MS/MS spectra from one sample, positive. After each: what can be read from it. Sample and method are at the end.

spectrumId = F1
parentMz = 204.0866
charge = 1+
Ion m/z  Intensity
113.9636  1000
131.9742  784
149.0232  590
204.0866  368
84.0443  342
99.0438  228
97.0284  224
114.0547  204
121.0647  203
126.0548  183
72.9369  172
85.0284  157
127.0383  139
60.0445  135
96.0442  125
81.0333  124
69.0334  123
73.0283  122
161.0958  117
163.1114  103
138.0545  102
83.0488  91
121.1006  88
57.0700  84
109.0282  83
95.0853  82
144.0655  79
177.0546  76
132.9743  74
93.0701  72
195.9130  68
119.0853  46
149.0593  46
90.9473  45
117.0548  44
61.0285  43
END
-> Tentative composition C8H14NO5+. Elutes at 0.1 min.

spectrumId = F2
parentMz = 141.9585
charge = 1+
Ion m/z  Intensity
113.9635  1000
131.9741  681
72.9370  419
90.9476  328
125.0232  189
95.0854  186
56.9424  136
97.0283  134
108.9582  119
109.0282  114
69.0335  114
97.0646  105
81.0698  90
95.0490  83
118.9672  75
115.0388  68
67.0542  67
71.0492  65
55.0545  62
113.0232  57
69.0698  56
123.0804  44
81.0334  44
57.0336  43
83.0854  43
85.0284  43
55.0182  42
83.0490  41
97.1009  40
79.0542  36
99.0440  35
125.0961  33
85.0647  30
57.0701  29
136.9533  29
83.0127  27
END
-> Likely iron adduct ion: FeC3H4NO2+. Elutes at 0.2 min.

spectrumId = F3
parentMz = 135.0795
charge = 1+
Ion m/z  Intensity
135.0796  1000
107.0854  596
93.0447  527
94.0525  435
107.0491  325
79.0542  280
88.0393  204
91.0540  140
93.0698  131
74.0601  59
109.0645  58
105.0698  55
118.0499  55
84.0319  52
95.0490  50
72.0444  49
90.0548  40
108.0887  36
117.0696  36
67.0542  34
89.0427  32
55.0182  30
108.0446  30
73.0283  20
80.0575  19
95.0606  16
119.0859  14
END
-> Mass differences fit CO to 107.0854, C2H4 to 107.0491, C2H2O to 93.0698. Fragments with one fitting formula: 117.0696 C9H9+, 109.0645 C7H9O+, 107.0854 C8H11+, 107.0491 C7H7O+, 105.0698 C8H9+, 95.0490 C6H7O+, 93.0698 C7H9+, 93.0447 C5H5N2+, 91.0540 C7H7+, 79.0542 C6H7+, 67.0542 C5H7+, 55.0182 C3H3O+. Formula: undetermined. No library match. Elutes at 0.2 min.

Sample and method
Source given for the study: built environment
MS platform: Q Exactive
Study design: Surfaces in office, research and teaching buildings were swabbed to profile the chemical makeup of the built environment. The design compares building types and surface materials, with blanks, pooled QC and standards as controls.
Setting: office building
Surface location: floor_addIfOfficeOrLab
Material: linoleum surface swab
Method: C18 positive ESI Q Exactive Plus
Extract: 50% ethanol
Dataset: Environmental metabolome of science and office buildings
Tags: built environment
